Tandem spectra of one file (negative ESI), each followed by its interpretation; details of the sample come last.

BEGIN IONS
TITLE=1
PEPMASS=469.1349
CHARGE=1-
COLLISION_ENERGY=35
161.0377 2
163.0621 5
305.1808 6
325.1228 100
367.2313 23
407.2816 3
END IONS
Composition C21H25O12-; not identified further. A better scan would help confirm this. Much of the strong signal is not assigned to this ion. Observed at 2712 s.

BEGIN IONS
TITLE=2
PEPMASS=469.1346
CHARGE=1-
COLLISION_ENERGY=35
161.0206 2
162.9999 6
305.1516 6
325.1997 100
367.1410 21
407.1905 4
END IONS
Composition C21H25O12-; not identified further. A better scan would help confirm this. Much of the strong signal is not assigned to this ion. Observed at 2716 s.

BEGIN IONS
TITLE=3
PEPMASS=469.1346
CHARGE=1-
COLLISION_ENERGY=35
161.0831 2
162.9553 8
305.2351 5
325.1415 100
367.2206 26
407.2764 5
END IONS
Composition C21H25O12-; not identified further. A better scan would help confirm this. Observed at 2719 s.

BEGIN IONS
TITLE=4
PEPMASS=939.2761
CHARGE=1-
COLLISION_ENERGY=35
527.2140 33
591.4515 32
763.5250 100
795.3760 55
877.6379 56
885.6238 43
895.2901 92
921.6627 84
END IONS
Best ion formula, uncertain: C42H51O24-. A better scan would help confirm this. Much of the strong signal is not assigned to this ion. Observed at 2714 s.

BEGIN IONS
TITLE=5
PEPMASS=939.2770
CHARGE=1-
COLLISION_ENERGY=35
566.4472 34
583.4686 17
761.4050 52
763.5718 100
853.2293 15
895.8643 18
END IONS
Best ion formula, uncertain: C42H51O24-. A better scan would help confirm this. Much of the strong signal is not assigned to this ion. Observed at 2712 s.

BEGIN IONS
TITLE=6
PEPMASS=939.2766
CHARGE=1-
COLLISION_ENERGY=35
600.5471 8
667.3427 10
678.3026 23 C38H46O11-•
689.2382 7
763.2449 100 C36H43O18-
894.9754 16
END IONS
Best ion formula, uncertain: C42H51O24-. A better scan would help confirm this. Confidence 0.79. Observed at 2710 s.

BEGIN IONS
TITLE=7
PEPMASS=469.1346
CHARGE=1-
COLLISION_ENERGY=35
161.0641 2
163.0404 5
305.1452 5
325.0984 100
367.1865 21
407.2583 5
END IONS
Composition C21H25O12-; not identified further. A better scan would help confirm this. Much of the strong signal is not assigned to this ion. Observed at 2714 s.

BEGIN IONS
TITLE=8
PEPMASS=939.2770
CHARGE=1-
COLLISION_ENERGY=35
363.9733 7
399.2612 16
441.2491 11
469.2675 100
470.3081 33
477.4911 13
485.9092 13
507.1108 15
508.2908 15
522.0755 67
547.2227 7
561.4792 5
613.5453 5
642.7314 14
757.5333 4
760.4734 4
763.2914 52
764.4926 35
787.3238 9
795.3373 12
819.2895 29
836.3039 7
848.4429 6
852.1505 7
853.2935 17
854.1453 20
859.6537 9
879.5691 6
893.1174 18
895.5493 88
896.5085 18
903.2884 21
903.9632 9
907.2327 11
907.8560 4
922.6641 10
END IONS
Best ion formula, uncertain: C42H51O24-. A better scan would help confirm this. Observed at 2713 s.

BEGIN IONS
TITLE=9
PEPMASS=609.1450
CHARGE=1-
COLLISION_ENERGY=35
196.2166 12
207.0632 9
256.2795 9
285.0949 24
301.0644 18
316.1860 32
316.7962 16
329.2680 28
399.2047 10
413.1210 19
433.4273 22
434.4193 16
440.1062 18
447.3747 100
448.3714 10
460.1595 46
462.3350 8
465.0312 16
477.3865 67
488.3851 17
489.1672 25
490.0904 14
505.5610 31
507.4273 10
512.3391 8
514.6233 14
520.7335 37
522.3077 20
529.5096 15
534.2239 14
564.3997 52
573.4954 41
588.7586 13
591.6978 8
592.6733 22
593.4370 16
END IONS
Best ion formula, uncertain: C27H29O16-. A better scan would help confirm this. Much of the strong signal is not assigned to this ion. Observed at 2719 s.

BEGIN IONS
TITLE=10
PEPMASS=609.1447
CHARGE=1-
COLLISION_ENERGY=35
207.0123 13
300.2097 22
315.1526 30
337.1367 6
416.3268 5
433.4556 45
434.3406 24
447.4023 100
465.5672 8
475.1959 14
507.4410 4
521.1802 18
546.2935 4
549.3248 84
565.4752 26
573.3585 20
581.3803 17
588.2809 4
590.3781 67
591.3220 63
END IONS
Best ion formula, uncertain: C27H29O16-. A better scan would help confirm this. Much of the strong signal is not assigned to this ion. Observed at 2720 s.

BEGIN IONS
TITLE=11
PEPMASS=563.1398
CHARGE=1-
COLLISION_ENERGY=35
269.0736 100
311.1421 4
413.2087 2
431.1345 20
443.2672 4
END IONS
Composition C26H27O14-; not identified further. A better scan would help confirm this. Much of the strong signal is not assigned to this ion. Observed at 2721 s.

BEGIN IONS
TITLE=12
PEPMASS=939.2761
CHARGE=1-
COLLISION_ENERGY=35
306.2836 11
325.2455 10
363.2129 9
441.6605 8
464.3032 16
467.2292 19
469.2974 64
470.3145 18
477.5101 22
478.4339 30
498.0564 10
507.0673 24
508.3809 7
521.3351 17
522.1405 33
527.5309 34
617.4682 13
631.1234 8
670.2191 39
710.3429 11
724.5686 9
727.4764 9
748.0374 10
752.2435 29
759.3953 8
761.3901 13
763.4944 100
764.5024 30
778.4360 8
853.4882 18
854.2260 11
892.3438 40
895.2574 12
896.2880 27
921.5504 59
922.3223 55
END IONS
Best ion formula, uncertain: C42H51O24-. A better scan would help confirm this. Much of the strong signal is not assigned to this ion. Observed at 2715 s.

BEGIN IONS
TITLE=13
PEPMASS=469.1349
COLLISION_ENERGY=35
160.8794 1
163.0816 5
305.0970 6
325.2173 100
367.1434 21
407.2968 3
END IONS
Composition C21H25O12-; not identified further. A better scan would help confirm this. Much of the strong signal is not assigned to this ion. Observed at 2710 s.

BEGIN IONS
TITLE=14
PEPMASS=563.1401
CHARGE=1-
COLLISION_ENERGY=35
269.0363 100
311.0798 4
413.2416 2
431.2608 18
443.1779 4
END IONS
Composition C26H27O14-; not identified further. A better scan would help confirm this. Much of the strong signal is not assigned to this ion. Observed at 2719 s.

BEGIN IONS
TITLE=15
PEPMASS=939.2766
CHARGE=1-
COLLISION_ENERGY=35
308.3472 2
325.1788 6
334.9435 2
367.2037 3
381.0976 2
441.0436 3
469.1942 100
476.9895 5
522.1752 14 C25H30O12-•
527.8942 5
555.4417 3
579.4452 4
585.3867 3
599.0214 3
602.5240 3
631.3870 3
662.4367 4
663.7554 7
677.4079 7
717.7561 3
732.4862 3
763.4713 46
764.5273 9
791.9818 10
811.3306 6
819.2411 4
852.4286 7
853.6273 7
857.9147 14
865.4391 15
877.4392 2
892.3066 4
895.2715 16
896.5054 7
908.4041 3
921.0971 4
END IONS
Best ion formula, uncertain: C42H51O24-. Confidence 0.57. Observed at 2710 s.

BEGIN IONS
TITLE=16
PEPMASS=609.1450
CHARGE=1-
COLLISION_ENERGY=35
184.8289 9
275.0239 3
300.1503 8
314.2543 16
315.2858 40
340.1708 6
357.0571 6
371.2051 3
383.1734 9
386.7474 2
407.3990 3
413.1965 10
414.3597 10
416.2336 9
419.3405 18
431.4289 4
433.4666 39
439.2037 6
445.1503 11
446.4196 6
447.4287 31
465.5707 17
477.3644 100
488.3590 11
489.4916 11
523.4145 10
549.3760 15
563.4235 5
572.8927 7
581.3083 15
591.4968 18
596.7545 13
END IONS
Best ion formula, uncertain: C27H29O16-. Much of the strong signal is not assigned to this ion. Observed at 2718 s.

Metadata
Listed for the study as a whole: Petroselinum crispum, blank sample
Acquired on: LTQ-FT (Thermo Fisher Scientific)
Run details: cultivar: Paramount; tissue: shoot; treatment: cultivation shelf grown; organism: Petroselinum crispum
Project: LC-MS analysis of parsley
